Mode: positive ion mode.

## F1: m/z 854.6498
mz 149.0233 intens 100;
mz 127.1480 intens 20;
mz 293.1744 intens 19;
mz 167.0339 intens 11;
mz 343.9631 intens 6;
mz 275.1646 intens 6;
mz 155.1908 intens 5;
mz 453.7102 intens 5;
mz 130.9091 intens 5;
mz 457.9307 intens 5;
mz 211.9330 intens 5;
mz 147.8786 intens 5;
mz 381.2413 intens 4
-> Ion formula probably C52H88NO8+. This ion alone may not settle the call. Eluted at 534 s.
Peak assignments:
  m/z 127.1480 C9H19+
  m/z 149.0233 C8H5O3+
  m/z 167.0339 C8H7O4+
  m/z 275.1646 C17H23O3+
  m/z 293.1744 C17H25O4+
  m/z 381.2413 C25H33O3+

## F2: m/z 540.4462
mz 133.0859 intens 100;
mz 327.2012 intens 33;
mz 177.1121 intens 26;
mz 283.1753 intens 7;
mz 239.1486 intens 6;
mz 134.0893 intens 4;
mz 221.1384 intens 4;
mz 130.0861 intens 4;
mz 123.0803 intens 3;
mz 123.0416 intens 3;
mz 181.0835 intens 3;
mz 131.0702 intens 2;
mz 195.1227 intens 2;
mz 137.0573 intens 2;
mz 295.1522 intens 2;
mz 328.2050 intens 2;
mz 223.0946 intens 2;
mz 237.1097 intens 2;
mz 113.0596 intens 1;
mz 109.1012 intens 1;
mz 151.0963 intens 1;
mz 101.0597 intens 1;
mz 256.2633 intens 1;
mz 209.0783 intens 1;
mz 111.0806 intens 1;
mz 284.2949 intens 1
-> [M+NH4]+ of C28H58O8; a weak lead is CCCCCCCCCCCCCCOCCOCCOCCOCCOCCOCCOCCO or something close to it. Likely class: Organooxygen compounds. Eluted at 495 s.
Candidates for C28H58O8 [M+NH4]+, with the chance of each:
  CCCCCCCCCCCCCCOCCOCCOCCOCCOCCOCCOCCO (0.51)
  CCCCCCCCCCCCC(C)OCCOCCOCCOCCOCCOCCOCCO (in silico) (0.03)
  other (0.46)
Peak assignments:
  m/z 239.1486 C10H23O6+
  m/z 283.1753 C12H27O7+
  m/z 327.2012 C14H31O8+

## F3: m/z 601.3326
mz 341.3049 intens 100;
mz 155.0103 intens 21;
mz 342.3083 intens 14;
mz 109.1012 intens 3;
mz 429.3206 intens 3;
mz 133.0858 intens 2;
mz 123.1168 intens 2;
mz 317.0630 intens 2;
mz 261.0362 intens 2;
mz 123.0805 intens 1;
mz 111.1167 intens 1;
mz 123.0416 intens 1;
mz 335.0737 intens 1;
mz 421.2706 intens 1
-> Likely the lipid LPI 18:0 (C27H53O12P, [M+H]+). Eluted at 470 s.
Peak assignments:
  m/z 155.0103 C3H8O5P+
  m/z 341.3049 C21H41O3+

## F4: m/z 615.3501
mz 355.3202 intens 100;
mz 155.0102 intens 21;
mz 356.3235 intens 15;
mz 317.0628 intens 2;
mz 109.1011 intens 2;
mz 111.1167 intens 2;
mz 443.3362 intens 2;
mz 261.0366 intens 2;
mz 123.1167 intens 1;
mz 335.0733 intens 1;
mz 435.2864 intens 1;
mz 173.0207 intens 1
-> A weak lead: LPI 19:0, C28H55O12P, [M+H]+. Eluted at 493 s.
Peak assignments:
  m/z 155.0102 C3H8O5P+
  m/z 355.3202 C22H43O3+

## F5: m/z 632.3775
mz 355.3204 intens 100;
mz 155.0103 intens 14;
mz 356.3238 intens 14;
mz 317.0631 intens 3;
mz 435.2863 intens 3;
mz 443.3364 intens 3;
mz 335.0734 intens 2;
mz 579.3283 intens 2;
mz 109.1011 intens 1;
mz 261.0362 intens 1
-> A weak lead: LPI 19:0, C28H55O12P, [M+NH4]+. Eluted at 494 s.
Peak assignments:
  m/z 155.0103 C3H8O5P+
  m/z 355.3204 C22H43O3+

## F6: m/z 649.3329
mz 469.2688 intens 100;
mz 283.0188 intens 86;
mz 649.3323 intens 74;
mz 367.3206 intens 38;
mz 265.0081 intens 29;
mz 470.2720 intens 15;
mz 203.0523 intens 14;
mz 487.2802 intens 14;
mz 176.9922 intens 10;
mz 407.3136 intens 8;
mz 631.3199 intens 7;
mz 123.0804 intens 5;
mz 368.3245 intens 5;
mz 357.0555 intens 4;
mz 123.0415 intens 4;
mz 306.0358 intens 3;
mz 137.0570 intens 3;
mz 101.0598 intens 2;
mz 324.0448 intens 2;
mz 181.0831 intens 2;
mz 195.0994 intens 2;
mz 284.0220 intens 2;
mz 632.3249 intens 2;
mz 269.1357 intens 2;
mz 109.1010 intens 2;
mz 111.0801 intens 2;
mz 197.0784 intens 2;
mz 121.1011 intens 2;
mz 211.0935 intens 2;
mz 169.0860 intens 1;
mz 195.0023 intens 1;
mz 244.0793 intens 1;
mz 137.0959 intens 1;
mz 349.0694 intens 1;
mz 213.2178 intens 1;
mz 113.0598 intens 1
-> A weak lead: LPI 20:1, C29H55O12P, [M+Na]+. Eluted at 491 s.
Peak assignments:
  m/z 123.0804 C8H11O+
  m/z 176.9922 C3H7NaO5P+
  m/z 203.0523 C6H12NaO6+
  m/z 265.0081 C6H11NaO8P+
  m/z 283.0188 C6H13NaO9P+
  m/z 367.3206 C23H43O3+
  m/z 469.2688 C23H43NaO6P+
  m/z 487.2802 C23H45NaO7P+
  m/z 631.3199 C29H53NaO11P+
  m/z 649.3323 C29H55NaO12P+ precursor

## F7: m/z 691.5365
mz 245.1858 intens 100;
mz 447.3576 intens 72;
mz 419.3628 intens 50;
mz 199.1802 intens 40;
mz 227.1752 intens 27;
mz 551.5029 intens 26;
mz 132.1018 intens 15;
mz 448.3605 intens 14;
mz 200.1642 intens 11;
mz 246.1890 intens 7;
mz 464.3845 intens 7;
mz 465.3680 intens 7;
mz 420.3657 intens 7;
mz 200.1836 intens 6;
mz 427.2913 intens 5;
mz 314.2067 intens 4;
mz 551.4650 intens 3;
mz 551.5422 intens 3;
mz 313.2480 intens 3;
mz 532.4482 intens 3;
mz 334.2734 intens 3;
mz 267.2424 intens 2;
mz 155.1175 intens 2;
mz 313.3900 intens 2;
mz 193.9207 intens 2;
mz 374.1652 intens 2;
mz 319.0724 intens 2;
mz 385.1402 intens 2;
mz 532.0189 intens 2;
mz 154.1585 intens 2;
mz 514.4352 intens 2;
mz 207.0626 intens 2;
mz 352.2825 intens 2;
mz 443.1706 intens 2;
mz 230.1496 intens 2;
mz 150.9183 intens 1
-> Ion formula probably C39H71N4O6+. Eluted at 516 s.
Peak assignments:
  m/z 132.1018 C6H14NO2+
  m/z 199.1802 C11H23N2O+
  m/z 200.1642 C11H22NO2+
  m/z 227.1752 C12H23N2O2+
  m/z 245.1858 C12H25N2O3+
  m/z 419.3628 C26H47N2O2+
  m/z 427.2913 C21H39N4O5+
  m/z 447.3576 C27H47N2O3+
  m/z 464.3845 C27H50N3O3+
  m/z 465.3680 C27H49N2O4+

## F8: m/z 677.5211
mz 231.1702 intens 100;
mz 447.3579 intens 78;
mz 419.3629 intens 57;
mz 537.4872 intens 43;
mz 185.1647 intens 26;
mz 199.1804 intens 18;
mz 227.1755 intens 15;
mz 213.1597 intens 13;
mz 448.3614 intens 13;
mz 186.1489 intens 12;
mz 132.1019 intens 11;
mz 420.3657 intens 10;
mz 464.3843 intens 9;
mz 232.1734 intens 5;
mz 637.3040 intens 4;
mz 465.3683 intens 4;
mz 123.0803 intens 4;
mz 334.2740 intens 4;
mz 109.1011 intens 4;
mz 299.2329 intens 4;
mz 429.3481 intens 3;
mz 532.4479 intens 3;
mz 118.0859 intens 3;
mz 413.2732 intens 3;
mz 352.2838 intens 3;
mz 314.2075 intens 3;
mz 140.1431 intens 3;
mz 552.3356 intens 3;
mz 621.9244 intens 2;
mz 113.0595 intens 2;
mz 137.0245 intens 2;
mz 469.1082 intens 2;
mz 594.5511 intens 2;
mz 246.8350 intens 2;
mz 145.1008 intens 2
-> Formula candidates: C38H69N4O6+, score 0.09. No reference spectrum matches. Eluted at 512 s.

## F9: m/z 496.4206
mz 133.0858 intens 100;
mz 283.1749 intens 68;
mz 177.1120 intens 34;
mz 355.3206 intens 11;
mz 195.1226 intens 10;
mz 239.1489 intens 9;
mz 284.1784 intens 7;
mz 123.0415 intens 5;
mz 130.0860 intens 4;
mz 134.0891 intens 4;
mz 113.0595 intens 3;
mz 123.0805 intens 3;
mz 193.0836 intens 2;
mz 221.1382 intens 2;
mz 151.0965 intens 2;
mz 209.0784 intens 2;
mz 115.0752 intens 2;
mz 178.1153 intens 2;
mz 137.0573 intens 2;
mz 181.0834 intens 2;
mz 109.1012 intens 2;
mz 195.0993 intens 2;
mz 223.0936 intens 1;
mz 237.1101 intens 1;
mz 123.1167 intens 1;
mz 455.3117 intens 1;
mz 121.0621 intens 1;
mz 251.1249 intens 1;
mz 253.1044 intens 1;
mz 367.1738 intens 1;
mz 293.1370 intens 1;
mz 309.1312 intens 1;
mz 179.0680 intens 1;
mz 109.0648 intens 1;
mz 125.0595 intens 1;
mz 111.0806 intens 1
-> [M+NH4]+ of C26H54O7; a weak lead is 3,6,9,12,15,18-Hexaoxadotriacontan-1-ol, CCCCCCCCCCCCCCOCCOCCOCCOCCOCCOCCO or something close to it. Likely class: Organooxygen compounds. Eluted at 496 s.
Candidates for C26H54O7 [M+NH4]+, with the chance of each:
  3,6,9,12,15,18-Hexaoxadotriacontan-1-ol, CCCCCCCCCCCCCCOCCOCCOCCOCCOCCOCCO (0.43)
  CCCCCCCCCCCCC(C)OCCOCCOCCOCCOCCOCCO (in silico) (0.07)
  other (0.50)
Peak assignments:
  m/z 195.1226 C8H19O5+
  m/z 239.1489 C10H23O6+
  m/z 283.1749 C12H27O7+

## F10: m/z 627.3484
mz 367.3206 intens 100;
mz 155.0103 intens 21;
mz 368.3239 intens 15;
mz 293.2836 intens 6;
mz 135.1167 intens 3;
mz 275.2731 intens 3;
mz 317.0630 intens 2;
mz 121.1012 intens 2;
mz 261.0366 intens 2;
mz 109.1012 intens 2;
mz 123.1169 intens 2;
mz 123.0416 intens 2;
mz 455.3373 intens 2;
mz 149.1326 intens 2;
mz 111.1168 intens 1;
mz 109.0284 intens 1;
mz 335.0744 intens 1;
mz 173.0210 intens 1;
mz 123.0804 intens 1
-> A weak lead: LPI 20:1, C29H55O12P, [M+H]+. Eluted at 491 s.
Peak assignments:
  m/z 155.0103 C3H8O5P+
  m/z 293.2836 C20H37O+
  m/z 367.3206 C23H43O3+

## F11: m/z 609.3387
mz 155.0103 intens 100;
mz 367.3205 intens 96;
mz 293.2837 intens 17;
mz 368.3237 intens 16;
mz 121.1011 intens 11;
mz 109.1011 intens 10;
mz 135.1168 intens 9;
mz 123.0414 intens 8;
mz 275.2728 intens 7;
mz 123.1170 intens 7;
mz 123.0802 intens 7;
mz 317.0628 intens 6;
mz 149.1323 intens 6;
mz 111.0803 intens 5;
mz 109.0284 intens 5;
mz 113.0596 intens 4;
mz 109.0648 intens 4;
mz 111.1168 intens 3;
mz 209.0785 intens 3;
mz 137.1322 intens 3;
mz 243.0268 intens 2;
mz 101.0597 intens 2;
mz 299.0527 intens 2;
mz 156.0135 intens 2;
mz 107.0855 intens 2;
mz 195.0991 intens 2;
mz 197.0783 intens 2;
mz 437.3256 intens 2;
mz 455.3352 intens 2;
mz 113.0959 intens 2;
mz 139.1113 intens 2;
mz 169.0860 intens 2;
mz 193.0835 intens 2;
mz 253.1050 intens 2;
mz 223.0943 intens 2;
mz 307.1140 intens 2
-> A weak lead: LPI 20:1, C29H55O12P, [M+H-H2O]+. This ion alone may not settle the call. Eluted at 492 s.
Peak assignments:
  m/z 109.0284 C6H5O2+
  m/z 109.1011 C8H13+
  m/z 111.0803 C7H11O+
  m/z 113.0596 C6H9O2+
  m/z 121.1011 C9H13+
  m/z 123.0802 C8H11O+
  m/z 123.1170 C9H15+
  m/z 135.1168 C10H15+
  m/z 149.1323 C11H17+
  m/z 155.0103 C3H8O5P+
  m/z 275.2728 C20H35+
  m/z 293.2837 C20H37O+
  m/z 317.0628 C9H18O10P+
  m/z 367.3205 C23H43O3+

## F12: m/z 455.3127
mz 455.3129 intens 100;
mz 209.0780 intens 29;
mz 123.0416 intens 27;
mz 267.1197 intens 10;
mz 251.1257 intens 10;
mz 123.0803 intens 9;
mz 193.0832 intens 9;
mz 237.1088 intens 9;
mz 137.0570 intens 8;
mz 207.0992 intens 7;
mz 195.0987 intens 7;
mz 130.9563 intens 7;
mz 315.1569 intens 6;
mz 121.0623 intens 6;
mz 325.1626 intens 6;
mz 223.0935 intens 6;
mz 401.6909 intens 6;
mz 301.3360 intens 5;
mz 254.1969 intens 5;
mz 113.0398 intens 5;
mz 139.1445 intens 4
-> Ion formula probably C27H44NaO4+. This scan alone may not settle the call. Eluted at 540 s.
Peak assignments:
  m/z 121.0623 C6H10NaO+
  m/z 123.0416 C5H8NaO2+
  m/z 123.0803 C8H11O+
  m/z 137.0570 C6H10NaO2+
  m/z 193.0832 C9H14NaO3+
  m/z 195.0987 C9H16NaO3+
  m/z 207.0992 C10H16NaO3+
  m/z 209.0780 C9H14NaO4+
  m/z 223.0935 C10H16NaO4+
  m/z 237.1088 C11H18NaO4+
  m/z 251.1257 C12H20NaO4+
  m/z 315.1569 C17H24NaO4+
  m/z 455.3129 C27H44NaO4+ precursor

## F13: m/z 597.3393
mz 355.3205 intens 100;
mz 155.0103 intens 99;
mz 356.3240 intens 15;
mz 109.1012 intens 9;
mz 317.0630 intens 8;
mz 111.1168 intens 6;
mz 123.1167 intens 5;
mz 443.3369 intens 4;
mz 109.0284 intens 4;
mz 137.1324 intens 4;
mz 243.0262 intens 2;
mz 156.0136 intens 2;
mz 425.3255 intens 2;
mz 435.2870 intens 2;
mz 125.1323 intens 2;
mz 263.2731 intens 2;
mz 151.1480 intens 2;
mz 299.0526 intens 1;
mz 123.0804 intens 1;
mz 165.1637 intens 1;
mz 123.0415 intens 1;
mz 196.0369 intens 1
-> A weak lead: LPI 19:0, C28H55O12P, [M+H-H2O]+. This ion alone may not settle the call. Eluted at 496 s.
Peak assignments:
  m/z 109.0284 C6H5O2+
  m/z 109.1012 C8H13+
  m/z 111.1168 C8H15+
  m/z 123.1167 C9H15+
  m/z 155.0103 C3H8O5P+
  m/z 317.0630 C9H18O10P+
  m/z 355.3205 C22H43O3+
  m/z 443.3369 C25H47O6+

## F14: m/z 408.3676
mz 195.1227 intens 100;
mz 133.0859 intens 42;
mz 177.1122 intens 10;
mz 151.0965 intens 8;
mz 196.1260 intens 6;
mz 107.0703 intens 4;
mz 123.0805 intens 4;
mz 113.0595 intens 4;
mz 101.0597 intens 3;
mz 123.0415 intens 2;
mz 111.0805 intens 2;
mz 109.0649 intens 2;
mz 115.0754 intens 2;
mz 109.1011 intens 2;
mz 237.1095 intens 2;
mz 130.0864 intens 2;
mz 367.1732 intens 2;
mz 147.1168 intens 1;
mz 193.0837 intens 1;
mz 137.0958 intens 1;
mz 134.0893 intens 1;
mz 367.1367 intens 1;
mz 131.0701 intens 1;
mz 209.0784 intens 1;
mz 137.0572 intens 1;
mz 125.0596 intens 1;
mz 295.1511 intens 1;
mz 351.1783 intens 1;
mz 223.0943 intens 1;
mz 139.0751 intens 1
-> [M+NH4]+ of C22H46O5; a weak lead is 2-[2-[2-(2-tetradecoxyethoxy)ethoxy]ethoxy]ethanol, CCCCCCCCCCCCCCOCCOCCOCCOCCO or something close to it. Likely class: Organooxygen compounds. Eluted at 498 s.
Candidates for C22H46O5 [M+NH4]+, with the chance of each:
  2-[2-[2-(2-tetradecoxyethoxy)ethoxy]ethoxy]ethanol, CCCCCCCCCCCCCCOCCOCCOCCOCCO (0.48)
  other (0.52)
Peak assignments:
  m/z 107.0703 C4H11O3+
  m/z 123.0805 C8H11O+
  m/z 151.0965 C6H15O4+
  m/z 195.1227 C8H19O5+

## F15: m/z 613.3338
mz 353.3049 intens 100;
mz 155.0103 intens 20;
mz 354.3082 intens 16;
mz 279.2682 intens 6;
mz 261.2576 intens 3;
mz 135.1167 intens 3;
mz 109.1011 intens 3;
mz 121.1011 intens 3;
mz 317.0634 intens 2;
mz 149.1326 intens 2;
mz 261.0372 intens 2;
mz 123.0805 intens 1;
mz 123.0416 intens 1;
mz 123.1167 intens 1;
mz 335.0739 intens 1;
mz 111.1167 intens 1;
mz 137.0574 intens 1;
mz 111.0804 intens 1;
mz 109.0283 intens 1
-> Likely the lipid LPI 19:1 (C28H53O12P, [M+H]+). Eluted at 471 s.
Peak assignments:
  m/z 155.0103 C3H8O5P+
  m/z 279.2682 C19H35O+
  m/z 353.3049 C22H41O3+

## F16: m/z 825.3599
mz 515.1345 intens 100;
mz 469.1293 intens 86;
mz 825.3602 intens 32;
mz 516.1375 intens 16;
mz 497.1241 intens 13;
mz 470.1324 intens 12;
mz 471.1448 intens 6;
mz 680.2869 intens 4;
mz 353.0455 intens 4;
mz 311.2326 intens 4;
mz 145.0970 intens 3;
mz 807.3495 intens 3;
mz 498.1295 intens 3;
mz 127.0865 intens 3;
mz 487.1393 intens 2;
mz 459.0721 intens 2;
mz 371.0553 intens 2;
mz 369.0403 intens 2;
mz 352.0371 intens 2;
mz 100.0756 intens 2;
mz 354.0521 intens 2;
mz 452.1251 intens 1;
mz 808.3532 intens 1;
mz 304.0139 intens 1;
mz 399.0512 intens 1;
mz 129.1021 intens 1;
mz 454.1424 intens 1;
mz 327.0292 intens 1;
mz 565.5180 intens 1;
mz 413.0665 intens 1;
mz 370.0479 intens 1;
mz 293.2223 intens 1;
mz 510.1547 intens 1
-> Ion formula probably C44H59KNaO11+. This ion alone may not settle the call. Eluted at 489 s.

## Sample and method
Species: Streptomyces sp.
MS platform: Q Exactive
Study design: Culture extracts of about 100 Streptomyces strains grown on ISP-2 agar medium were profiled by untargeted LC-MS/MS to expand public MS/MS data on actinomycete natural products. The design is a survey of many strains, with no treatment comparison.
Material: culture extract
Time: 14 days
Method: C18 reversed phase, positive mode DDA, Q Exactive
Medium: ISP-2 agar
Extract: methanol
Study: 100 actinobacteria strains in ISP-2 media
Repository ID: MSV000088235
